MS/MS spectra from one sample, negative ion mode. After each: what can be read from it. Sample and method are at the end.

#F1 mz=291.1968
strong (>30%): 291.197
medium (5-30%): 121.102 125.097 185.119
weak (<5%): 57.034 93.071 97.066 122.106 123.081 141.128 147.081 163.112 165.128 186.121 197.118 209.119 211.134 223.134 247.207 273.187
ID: Likely the lipid FA 18:4;O (C18H28O3, [M-H]-). Energy setting: 27.5.
Fragment ions: 57.034 C3H5O- | 93.071 C7H9- | 97.066 C6H9O- | 121.102 C9H13- | 123.081 C8H11O- | 125.097 C8H13O- | 141.128 C9H17O- | 147.081 C10H11O- | 185.119 C10H17O3- | 197.118 C11H17O3- loss of C7H10 | 209.119 C12H17O3- loss of C6H10 | 211.134 C12H19O3- loss of C6H8 | 223.134 C13H19O3- loss of C5H8 | 247.207 C17H27O- loss of CO2 | 273.187 C18H25O2- loss of H2O | 291.197 precursor

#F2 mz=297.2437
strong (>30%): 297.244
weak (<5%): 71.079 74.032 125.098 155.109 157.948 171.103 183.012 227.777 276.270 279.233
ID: Losses from the precursor: H2O to 279.233. By mass alone: 171.103 C9H15O3-, 125.098 C8H13O-. No formula scored well. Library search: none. Energy setting: 27.5.

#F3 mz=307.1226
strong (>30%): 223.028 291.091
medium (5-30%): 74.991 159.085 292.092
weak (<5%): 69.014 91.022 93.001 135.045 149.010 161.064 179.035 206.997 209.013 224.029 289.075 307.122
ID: Ranked ion formulas (unconfirmed): C13H23O6S- (76% of fragment height). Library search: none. Energy setting: 27.5.

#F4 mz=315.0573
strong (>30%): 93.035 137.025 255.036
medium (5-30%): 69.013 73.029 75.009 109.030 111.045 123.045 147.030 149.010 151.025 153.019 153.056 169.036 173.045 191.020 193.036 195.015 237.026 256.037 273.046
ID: Losses from the precursor: C2H4O2 to 255.036. Ranked ion formulas (unconfirmed): C9H15O12- (92% of fragment height). Assuming C9H15O12-: assigned ions: 273.046 C7H13O11-, 255.036 C7H11O10-, 237.026 C7H9O9-, 195.015 C5H7O8-, 193.036 C6H9O7-, 191.020 C6H7O7-, 173.045 C7H9O5-, 169.036 C4H9O7-, 153.019 C7H5O4-, 151.025 C4H7O6-, 149.010 C4H5O6-, 147.030 C5H7O5-, 137.025 C7H5O3-, 123.045 C7H7O2-, 111.045 C6H7O2-, 109.030 C6H5O2-, 93.035 C6H5O-, 75.009 C2H3O3-, 73.029 C3H5O2-. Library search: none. Energy setting: 27.5.

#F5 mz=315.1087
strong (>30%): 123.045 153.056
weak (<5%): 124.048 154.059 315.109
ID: [M-H]- of C14H20O8; a weak lead is Cimidahurinine, OCCc1ccc(O)c(OC2OC(CO)C(O)C(O)C2O)c1 or something close to it. Class: Organooxygen compounds. Energy setting: 27.5.
Chance of each structure for C14H20O8 [M-H]-: 2-Hydroxy-4-(2-hydroxyethyl)phenyl-beta-D-glucopyranoside, OCCc1ccc(OC2OC(CO)C(O)C(O)C2O)c(O)c1 10% | Cimidahurinine, OCCc1ccc(O)c(OC2OC(CO)C(O)C(O)C2O)c1 5% | none of these 85%
Fragment ions: 123.045 C7H7O2- | 153.056 C8H9O3- | 315.109 precursor

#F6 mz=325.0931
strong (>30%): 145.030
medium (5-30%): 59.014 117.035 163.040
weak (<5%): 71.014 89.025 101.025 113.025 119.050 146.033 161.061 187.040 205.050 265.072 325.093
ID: [M-H]- of C15H18O8; a weak lead is O=C(C=Cc1ccc(O)cc1)OC1C(O)OC(CO)C(O)C1O or something close to it. Class: Cinnamic acids and derivatives. Energy setting: 27.5.
Chance of each structure for C15H18O8 [M-H]-: O=C(C=Cc1ccc(O)cc1)OC1C(O)OC(CO)C(O)C1O 22% | O=C(C=Cc1ccc(O)cc1)OC1C(CO)OC(O)C(O)C1O 3% | none of these 75%
Fragment ions: 59.014 C2H3O2- | 117.035 C8H5O- | 119.050 C8H7O- | 145.030 C9H5O2- | 163.040 C9H7O3- | 325.093 precursor

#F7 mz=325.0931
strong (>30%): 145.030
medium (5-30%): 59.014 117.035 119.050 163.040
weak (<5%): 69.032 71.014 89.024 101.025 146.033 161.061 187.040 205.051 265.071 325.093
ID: [M-H]- of C15H18O8; a weak lead is O=C(C=Cc1ccc(O)cc1)OC1C(O)OC(CO)C(O)C1O or something close to it. Class: Cinnamic acids and derivatives. Energy setting: 27.5.
Chance of each structure for C15H18O8 [M-H]-: O=C(C=Cc1ccc(O)cc1)OC1C(O)OC(CO)C(O)C1O 22% | O=C(C=Cc1ccc(O)cc1)OC1C(CO)OC(O)C(O)C1O 3% | none of these 75%
Fragment ions: 59.014 C2H3O2- | 117.035 C8H5O- | 119.050 C8H7O- | 145.030 C9H5O2- | 163.040 C9H7O3- | 325.093 precursor

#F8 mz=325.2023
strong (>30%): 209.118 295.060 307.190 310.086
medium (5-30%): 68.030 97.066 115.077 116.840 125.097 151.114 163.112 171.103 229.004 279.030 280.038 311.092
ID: Ion C18H29O5-, likely [M-H]- of C18H30O5; structure open. Energy setting: 27.5.

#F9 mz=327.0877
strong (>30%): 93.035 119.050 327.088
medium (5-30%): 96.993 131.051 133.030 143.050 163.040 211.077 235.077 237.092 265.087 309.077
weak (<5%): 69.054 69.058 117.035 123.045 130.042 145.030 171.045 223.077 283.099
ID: [M-H]- of C18H16O6; a weak lead is 2,4-bis(4-hydroxyphenyl)cyclobutane-1,3-dicarboxylic acid, O=C(O)C1C(c2ccc(O)cc2)C(C(=O)O)C1c1ccc(O)cc1 or something close to it. Energy setting: 27.5.
Chance of each structure for C18H16O6 [M-H]-: 2,4-bis(4-hydroxyphenyl)cyclobutane-1,3-dicarboxylic acid, O=C(O)C1C(c2ccc(O)cc2)C(C(=O)O)C1c1ccc(O)cc1 38% | O=C(O)C1C(C(=O)O)C(c2ccc(O)cc2)C1c1ccc(O)cc1 10% | 2,4-bis(2-hydroxyphenyl)cyclobutane-1,3-dicarboxylic acid, O=C(O)C1C(c2ccccc2O)C(C(=O)O)C1c1ccccc1O 3% | none of these 49%
Fragment ions: 93.035 C6H5O- | 96.993 C4HO3- | 117.035 C8H5O- | 119.050 C8H7O- | 123.045 C7H7O2- | 131.051 C9H7O- | 133.030 C8H5O2- | 143.050 C10H7O- | 145.030 C9H5O2- | 163.040 C9H7O3- | 171.045 C11H7O2- | 211.077 C14H11O2- | 223.077 C15H11O2- | 235.077 C16H11O2- loss of C2H4O4 | 237.092 C16H13O2- loss of C2H2O4 | 265.087 C17H13O3- loss of CH2O3 | 283.099 C17H15O4- loss of CO2 | 309.077 C18H13O5- loss of H2O | 327.088 precursor

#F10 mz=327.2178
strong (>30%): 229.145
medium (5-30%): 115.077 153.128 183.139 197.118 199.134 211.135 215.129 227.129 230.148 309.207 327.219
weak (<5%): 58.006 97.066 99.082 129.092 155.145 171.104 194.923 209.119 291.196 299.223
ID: Ion C18H31O5-, likely [M-H]- of C18H32O5; structure open. Class: Fatty Acyls. Energy setting: 27.5.
Fragment ions: 115.077 C6H11O2- | 153.128 C10H17O- | 155.145 C10H19O- | 183.139 C11H19O2- | 197.118 C11H17O3- | 199.134 C11H19O3- | 215.129 C11H19O4- | 227.129 C12H19O4- | 229.145 C12H21O4- loss of C6H10O | 309.207 C18H29O4- loss of H2O | 327.219 precursor

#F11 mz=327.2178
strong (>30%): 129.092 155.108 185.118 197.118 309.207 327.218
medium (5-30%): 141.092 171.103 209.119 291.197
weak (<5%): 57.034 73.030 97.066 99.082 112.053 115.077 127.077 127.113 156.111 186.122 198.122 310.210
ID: Tentatively the lipid FA 18:2;O3 (C18H32O5, [M-H]-). Energy setting: 27.5.
Fragment ions: 57.034 C3H5O- | 73.030 C3H5O2- | 97.066 C6H9O- | 99.082 C6H11O- | 115.077 C6H11O2- | 127.077 C7H11O2- | 127.113 C8H15O- | 129.092 C7H13O2- | 141.092 C8H13O2- | 155.108 C9H15O2- | 171.103 C9H15O3- | 185.118 C10H17O3- | 197.118 C11H17O3- | 209.119 C12H17O3- | 291.197 C18H27O3- loss of 2 H2O | 309.207 C18H29O4- loss of H2O | 327.218 precursor

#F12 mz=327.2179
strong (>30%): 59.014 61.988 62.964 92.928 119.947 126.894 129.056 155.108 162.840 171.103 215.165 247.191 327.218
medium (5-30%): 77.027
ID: Tentative composition C18H31O5-. Energy setting: 27.5.
Fragment ions: 59.014 C2H3O2- | 129.056 C6H9O3- | 155.108 C9H15O2- | 171.103 C9H15O3- | 215.165 C12H23O3- | 247.191 C13H27O4- loss of C5H4O | 327.218 precursor

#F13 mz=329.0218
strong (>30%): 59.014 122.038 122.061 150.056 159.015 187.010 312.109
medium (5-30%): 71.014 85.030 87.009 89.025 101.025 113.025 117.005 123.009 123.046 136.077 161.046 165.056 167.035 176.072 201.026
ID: By mass alone: 123.046 C7H7O2-, 122.061 C7H8NO-, 113.025 C5H5O3-, 101.025 C4H5O3-, 89.025 C3H5O3-, 87.009 C3H3O3-, 85.030 C4H5O2-, 71.014 C3H3O2-, 59.014 C2H3O2-. No formula scored well. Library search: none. Energy setting: 27.5.

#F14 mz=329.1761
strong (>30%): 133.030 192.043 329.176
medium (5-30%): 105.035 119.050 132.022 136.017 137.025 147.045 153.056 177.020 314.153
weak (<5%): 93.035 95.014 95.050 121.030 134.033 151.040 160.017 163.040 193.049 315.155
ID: [M-H]- of C20H26O4; a weak lead is COc1cc(C=CC(=O)O)ccc1OCC=C(C)CCC=C(C)C or something close to it. Class: Cinnamic acids and derivatives. Energy setting: 27.5.
Chance of each structure for C20H26O4 [M-H]-: COc1cc(C=CC(=O)O)ccc1OCC=C(C)CCC=C(C)C 35% | COc1cc(C=CC(=O)OCC=C(C)CCC=C(C)C)ccc1O 12% | none of these 53%
Fragment ions: 105.035 C7H5O- | 119.050 C8H7O- | 133.030 C8H5O2- | 136.017 C7H4O3-• | 137.025 C7H5O3- | 147.045 C9H7O2- | 153.056 C8H9O3- | 177.020 C9H5O4- | 192.043 C10H8O4-• | 314.153 C19H22O4-• | 329.176 precursor

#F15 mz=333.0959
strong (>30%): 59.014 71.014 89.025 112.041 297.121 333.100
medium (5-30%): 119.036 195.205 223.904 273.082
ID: Losses from the precursor: HCl to 297.121. By mass alone: 112.041 C5H6NO2-, 89.025 C3H5O3-, 71.014 C3H3O2-, 59.014 C2H3O2-. No formula scored well. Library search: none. Energy setting: 27.5.

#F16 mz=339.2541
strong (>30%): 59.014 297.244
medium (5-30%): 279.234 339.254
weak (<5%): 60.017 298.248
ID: [M-H]- of C20H36O4; a weak lead is 8-acetyloxyoctadec-9-enoic acid, CCCCCCCCC=CC(CCCCCCC(=O)O)OC(C)=O or something close to it. Class: Fatty Acyls. Energy setting: 27.5.
Chance of each structure for C20H36O4 [M-H]-: 8-acetyloxyoctadec-9-enoic acid, CCCCCCCCC=CC(CCCCCCC(=O)O)OC(C)=O 18% | 12-acetyloxyoctadec-9-enoic acid, CCCCCCC(CC=CCCCCCCCC(=O)O)OC(C)=O 14% | 10-acetyloxyoctadec-8-enoic acid, CCCCCCCCC(C=CCCCCCCC(=O)O)OC(C)=O 9% | 9-acetyloxyoctadec-12-enoic acid, CCCCCC=CCCC(CCCCCCCC(=O)O)OC(C)=O 6% | 2-acetyloxyoctadec-9-enoic acid, CCCCCCCCC=CCCCCCCC(OC(C)=O)C(=O)O 6% | none of these 47%
Fragment ions: 59.014 C2H3O2- | 279.234 C18H31O2- loss of C2H4O2 | 297.244 C18H33O3- loss of C2H2O | 339.254 precursor

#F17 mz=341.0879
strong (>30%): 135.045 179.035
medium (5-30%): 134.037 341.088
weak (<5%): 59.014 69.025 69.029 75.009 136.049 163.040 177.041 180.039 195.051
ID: [M-H]- of C15H18O9; probably Caffeic acid 3-glucoside, O=C(O)C=Cc1ccc(O)c(OC2OC(CO)C(O)C(O)C2O)c1 or a near isomer. Class: Organooxygen compounds. Energy setting: 27.5.
Chance of each structure for C15H18O9 [M-H]-: Glucocaffeic acid, O=C(O)C=Cc1ccc(OC2OC(CO)C(O)C(O)C2O)c(O)c1 10% | Caffeic acid hexoside, O=C(C=Cc1ccc(O)c(O)c1)OC1OC(CO)C(O)C(O)C1O 10% | Caffeic acid 3-glucoside, O=C(O)C=Cc1ccc(O)c(OC2OC(CO)C(O)C(O)C2O)c1 6% | none of these 74%
Fragment ions: 135.045 C8H7O2- | 179.035 C9H7O4- | 341.088 precursor

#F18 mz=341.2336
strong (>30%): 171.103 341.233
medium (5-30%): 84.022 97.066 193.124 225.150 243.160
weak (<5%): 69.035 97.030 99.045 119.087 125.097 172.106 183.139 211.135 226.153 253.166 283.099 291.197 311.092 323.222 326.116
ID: Tentatively the lipid FA 18:2;O3 methyl ester (C19H34O5, [M-H]-). Energy setting: 27.5.
Fragment ions: 69.035 C4H5O- | 97.030 C5H5O2- | 97.066 C6H9O- | 99.045 C5H7O2- | 119.087 C9H11- | 125.097 C8H13O- | 171.103 C9H15O3- | 183.139 C11H19O2- | 193.124 C12H17O2- | 211.135 C12H19O3- | 225.150 C13H21O3- | 243.160 C13H23O4- loss of C6H10O | 291.197 C18H27O3- loss of CH6O2 | 341.233 precursor

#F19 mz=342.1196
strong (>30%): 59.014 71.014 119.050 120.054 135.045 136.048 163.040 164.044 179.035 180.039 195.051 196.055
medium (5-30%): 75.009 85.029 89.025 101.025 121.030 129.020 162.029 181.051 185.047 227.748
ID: Tentative composition C15H20NO8-. Energy setting: 27.5.
Fragment ions: 59.014 C2H3O2- | 71.014 C3H3O2- | 75.009 C2H3O3- | 85.029 C4H5O2- | 89.025 C3H5O3- | 101.025 C4H5O3- | 119.050 C8H7O- | 121.030 C7H5O2- | 129.020 C5H5O4- | 135.045 C8H7O2- | 163.040 C9H7O3- | 179.035 C9H7O4- | 181.051 C9H9O4- | 195.051 C6H11O7-

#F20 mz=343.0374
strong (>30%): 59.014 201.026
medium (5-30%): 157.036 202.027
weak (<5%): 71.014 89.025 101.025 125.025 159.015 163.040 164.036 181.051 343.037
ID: By mass alone: 59.014 C2H3O2-. Ranked ion formulas (unconfirmed): C10H16ClN2O7S- (100% of fragment height). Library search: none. Energy setting: 27.5.

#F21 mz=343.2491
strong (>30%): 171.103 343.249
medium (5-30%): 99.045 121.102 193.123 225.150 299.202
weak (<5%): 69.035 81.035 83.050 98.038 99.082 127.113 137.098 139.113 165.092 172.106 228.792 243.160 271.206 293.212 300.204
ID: Ion C19H35O5-, likely [M-H]- of C19H36O5; structure open. Class: Fatty Acyls. Energy setting: 27.5.
Chance of each structure for C19H36O5 [M-H]-: 9,13-dihydroxy-10-methoxyoctadec-11-enoic acid, CCCCCC(O)C=CC(OC)C(O)CCCCCCCC(=O)O 30% | 9,12-dihydroxy-13-methoxyoctadec-10-enoic acid, CCCCCC(OC)C(O)C=CC(O)CCCCCCCC(=O)O 6% | 9,13-dihydroxy-12-methoxyoctadec-10-enoic acid, CCCCCC(O)C(C=CC(O)CCCCCCCC(=O)O)OC 5% | none of these 59%
Fragment ions: 69.035 C4H5O- | 99.045 C5H7O2- | 99.082 C6H11O- | 121.102 C9H13- | 127.113 C8H15O- | 171.103 C9H15O3- | 225.150 C13H21O3- | 243.160 C13H23O4- | 343.249 precursor

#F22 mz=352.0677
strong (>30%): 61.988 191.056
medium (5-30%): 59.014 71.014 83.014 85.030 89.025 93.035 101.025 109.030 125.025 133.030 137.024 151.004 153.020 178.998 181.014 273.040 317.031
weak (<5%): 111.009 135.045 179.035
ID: Tentative composition C15H14NO9-. Energy setting: 27.5.
Fragment ions: 59.014 C2H3O2- | 71.014 C3H3O2- | 83.014 C4H3O2- | 85.030 C4H5O2- | 89.025 C3H5O3- | 93.035 C6H5O- | 101.025 C4H5O3- | 109.030 C6H5O2- | 111.009 C5H3O3- | 125.025 C6H5O3- | 133.030 C8H5O2- | 135.045 C8H7O2- | 137.024 C7H5O3- | 153.020 C7H5O4- | 179.035 C9H7O4- | 181.014 C8H5O5- | 273.040 C14H9O6- loss of CH5NO3 | 317.031 C15H9O8- loss of H2O + NH3

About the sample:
Organism listed for the study: Schisandra chinensis
MS platform: Q Exactive
Project: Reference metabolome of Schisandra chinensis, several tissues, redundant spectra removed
